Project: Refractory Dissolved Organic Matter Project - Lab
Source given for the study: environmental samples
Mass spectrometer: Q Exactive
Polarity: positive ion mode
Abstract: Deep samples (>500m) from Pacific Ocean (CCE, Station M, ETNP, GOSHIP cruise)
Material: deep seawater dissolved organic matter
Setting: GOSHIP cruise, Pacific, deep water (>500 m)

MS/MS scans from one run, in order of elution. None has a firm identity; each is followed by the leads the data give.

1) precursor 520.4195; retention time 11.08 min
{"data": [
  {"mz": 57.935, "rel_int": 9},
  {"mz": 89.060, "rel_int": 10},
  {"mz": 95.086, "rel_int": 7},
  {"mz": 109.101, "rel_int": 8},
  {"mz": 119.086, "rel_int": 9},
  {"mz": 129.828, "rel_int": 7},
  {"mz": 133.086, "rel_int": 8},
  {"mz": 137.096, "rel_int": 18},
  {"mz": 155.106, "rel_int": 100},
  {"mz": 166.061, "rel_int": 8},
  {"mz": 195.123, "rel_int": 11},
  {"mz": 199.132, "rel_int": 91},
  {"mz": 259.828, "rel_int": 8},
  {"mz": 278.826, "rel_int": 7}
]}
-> Ion C28H58NO7+, likely [M+NH4]+ of C28H54O7; structure open. A better scan would help confirm this.
Peak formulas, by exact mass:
- 199.132: C11H19O3+
- 195.123: C8H19O5+
- 155.106: C9H15O2+
- 137.096: C9H13O+
- 119.086: C9H11+
- 109.101: C8H13+
- 95.086: C7H11+

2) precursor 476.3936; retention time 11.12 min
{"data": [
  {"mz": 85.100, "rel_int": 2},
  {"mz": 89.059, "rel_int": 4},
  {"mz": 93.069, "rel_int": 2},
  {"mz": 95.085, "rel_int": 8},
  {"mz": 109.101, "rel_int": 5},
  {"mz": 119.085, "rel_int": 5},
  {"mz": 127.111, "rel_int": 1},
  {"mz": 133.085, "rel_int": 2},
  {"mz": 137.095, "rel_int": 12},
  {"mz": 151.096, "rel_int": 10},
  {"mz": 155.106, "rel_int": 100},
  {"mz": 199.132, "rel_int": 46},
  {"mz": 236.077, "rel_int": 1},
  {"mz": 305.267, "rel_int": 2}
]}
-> Tentative composition C26H54NO6+. The call may need more than this one scan.
Peak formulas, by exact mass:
- 199.132: C11H19O3+
- 155.106: C9H15O2+
- 151.096: C6H15O4+
- 137.095: C9H13O+
- 119.085: C9H11+
- 109.101: C8H13+
- 95.085: C7H11+

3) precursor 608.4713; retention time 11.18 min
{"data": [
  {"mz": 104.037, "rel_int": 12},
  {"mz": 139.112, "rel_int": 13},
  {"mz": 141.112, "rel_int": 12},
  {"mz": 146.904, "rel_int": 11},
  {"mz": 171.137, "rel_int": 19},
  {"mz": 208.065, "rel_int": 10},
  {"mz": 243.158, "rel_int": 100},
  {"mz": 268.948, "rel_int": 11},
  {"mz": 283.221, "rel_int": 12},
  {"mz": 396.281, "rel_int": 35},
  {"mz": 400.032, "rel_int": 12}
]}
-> Low-mass fragments fit 171.137 C10H19O2+, 141.112 C6H13N4+. Formula: undetermined. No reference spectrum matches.

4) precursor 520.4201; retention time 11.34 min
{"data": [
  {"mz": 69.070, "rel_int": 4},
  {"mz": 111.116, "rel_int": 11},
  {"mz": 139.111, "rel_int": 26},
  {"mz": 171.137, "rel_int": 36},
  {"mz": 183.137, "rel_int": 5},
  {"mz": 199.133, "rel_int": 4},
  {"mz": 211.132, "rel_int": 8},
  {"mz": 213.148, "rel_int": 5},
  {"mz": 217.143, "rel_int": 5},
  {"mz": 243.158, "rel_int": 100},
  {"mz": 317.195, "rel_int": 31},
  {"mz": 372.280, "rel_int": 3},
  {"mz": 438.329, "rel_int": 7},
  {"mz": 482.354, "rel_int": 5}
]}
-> Tentative formulas, best first: C28H58NO7+ (score 0.64, explains 66%). If right, neutral C28H54O7, [M+NH4]+. Under C28H58NO7+: assigned ions: 243.158 C13H23O4+, 217.143 C11H21O4+, 213.148 C12H21O3+, 211.132 C12H19O3+, 183.137 C11H19O2+, 171.137 C10H19O2+, 139.111 C9H15O+, 111.116 C8H15+. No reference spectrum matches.

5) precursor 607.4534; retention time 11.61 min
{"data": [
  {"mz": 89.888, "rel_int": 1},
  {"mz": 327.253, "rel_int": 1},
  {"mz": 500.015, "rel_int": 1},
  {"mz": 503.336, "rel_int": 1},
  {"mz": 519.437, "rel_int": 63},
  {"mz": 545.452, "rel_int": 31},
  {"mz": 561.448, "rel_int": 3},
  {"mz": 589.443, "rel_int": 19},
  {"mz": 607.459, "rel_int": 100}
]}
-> Losses from the precursor: H2O to 589.443. Tentative formulas, best first: C36H63O7+ (score 0.71, explains 90%). If right, neutral C36H62O7, [M+H]+. Under C36H63O7+: main product ions: 589.443 C36H61O6+, 561.448 C35H61O5+, 545.452 C35H61O4+, 519.437 C33H59O4+. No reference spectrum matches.

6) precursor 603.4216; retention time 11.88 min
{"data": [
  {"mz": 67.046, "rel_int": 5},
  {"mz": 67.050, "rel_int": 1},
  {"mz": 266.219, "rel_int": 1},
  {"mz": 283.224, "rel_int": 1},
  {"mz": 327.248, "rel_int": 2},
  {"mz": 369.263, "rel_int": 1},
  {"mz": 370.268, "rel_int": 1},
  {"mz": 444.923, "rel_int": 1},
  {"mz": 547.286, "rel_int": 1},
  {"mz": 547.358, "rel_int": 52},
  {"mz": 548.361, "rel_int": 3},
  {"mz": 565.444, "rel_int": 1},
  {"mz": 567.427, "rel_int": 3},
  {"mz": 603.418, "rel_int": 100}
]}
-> Losses from the precursor: C4H8 to 547.358. Tentative formulas, best first: C34H60NaO7+ (score 0.24, explains 57%). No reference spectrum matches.

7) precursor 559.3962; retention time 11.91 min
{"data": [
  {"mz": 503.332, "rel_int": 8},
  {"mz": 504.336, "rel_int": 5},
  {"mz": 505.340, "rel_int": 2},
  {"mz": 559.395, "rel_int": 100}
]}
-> Ion C32H56NaO6+, likely [M+Na]+ of C32H56O6; structure open. Likely class: Steroids and steroid derivatives.
Peak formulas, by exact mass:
- 559.395: precursor
- 503.332: C28H48NaO6+ loss of C4H8

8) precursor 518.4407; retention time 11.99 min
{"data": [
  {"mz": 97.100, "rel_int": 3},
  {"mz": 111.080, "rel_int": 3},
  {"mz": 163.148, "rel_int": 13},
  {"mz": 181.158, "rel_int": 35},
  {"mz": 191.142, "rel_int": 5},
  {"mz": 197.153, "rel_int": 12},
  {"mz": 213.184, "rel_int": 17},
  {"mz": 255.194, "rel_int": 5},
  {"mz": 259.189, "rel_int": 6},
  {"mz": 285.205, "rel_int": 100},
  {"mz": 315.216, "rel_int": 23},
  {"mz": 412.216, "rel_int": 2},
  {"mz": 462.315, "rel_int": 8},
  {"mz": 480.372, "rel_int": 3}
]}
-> Tentative composition C29H60NO6+. This ion alone may not settle the call.
